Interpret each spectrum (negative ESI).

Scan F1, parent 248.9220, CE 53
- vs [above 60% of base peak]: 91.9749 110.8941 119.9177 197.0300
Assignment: Likely inorganic or metal-containing ion. (p = 0.65). RT = 32.3 min

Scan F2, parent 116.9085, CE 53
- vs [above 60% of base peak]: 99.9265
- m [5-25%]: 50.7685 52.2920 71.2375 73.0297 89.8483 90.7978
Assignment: Likely inorganic or metal-containing ion. A better scan would help confirm this. (p = 0.78) The spectrum may be mixed. RT = 32.3 min

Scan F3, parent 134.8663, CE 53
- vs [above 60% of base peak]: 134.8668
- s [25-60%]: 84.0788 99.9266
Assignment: Likely inorganic or metal-containing ion. A better scan would help confirm this. (p = 0.72) The spectrum may be mixed. RT = 32.3 min

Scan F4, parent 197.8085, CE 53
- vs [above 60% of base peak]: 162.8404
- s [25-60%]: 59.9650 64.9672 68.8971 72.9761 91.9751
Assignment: Likely inorganic or metal-containing ion. (p = 0.65). RT = 32.4 min

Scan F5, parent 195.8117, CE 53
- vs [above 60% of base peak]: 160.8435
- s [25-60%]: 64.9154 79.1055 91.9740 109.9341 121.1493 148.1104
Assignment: Likely inorganic or metal-containing ion. (p = 0.65). RT = 32.4 min

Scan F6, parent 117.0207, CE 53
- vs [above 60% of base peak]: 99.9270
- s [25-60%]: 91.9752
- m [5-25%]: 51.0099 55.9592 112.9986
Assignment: Likely inorganic or metal-containing ion. (p = 0.65) The spectrum may be mixed. RT = 32.4 min

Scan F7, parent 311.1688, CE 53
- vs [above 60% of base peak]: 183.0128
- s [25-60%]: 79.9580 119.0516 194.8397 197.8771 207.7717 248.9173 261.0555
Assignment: [M-H]- of C17H28O3S; a weak lead is C11-LAS, CCCCCCC(CCCC)c1ccc(S(=O)(=O)O)cc1 or something close to it. Some main peaks are unassigned, so the spectrum may be mixed. RT = 32.4 min

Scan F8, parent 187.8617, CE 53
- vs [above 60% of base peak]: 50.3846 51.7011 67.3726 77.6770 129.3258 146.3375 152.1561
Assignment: Likely inorganic or metal-containing ion. A better scan would help confirm this. (p = 0.78). RT = 32.5 min

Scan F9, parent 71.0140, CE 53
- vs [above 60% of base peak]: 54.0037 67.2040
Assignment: Ion formula probably C3H3O2-. This ion alone may not settle the call. Some main peaks are unassigned, so the spectrum may be mixed. RT = 32.5 min

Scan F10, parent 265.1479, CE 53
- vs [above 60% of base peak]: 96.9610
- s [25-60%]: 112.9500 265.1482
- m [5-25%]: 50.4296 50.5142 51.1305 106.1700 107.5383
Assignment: Ion formula probably C12H25O4S-. A better scan would help confirm this. Some main peaks are unassigned, so the spectrum may be mixed. RT = 32.5 min

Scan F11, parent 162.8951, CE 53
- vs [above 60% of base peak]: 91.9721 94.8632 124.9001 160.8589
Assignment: Likely inorganic or metal-containing ion. (p = 0.65) The spectrum may be mixed. RT = 32.6 min

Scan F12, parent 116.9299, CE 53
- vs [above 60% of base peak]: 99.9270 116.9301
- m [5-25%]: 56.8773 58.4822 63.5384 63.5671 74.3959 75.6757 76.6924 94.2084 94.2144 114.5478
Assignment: Likely inorganic or metal-containing ion. A better scan would help confirm this. (p = 0.78) The spectrum may be mixed. RT = 32.6 min

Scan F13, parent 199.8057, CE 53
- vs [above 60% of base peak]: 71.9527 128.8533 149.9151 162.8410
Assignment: Likely inorganic or metal-containing ion. (p = 0.65). RT = 32.6 min

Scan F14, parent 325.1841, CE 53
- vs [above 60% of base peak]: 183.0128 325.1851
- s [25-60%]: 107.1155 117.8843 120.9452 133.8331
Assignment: Ion formula C18H29O3S-; adduct and structure open. A better scan would help confirm this. RT = 32.7 min

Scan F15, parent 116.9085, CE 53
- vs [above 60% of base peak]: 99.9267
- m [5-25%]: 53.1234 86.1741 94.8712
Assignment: Likely inorganic or metal-containing ion. A better scan would help confirm this. (p = 0.78) The spectrum may be mixed. RT = 32.7 min

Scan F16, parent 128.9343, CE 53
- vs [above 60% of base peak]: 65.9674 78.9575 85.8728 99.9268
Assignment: Likely inorganic or metal-containing ion. (p = 0.65). RT = 32.7 min

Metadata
Source: Rattus norvegicus
Instrument: Thermo Q Exactive Orbitrap
This injection: material: serum; time: 3 weeks treatment; treatment: vehicle (saline); health: control (group housed); chromatography: HILIC; SeQuant ZIC-HILIC (150 x 2.1mm,5um); group: Control
Project: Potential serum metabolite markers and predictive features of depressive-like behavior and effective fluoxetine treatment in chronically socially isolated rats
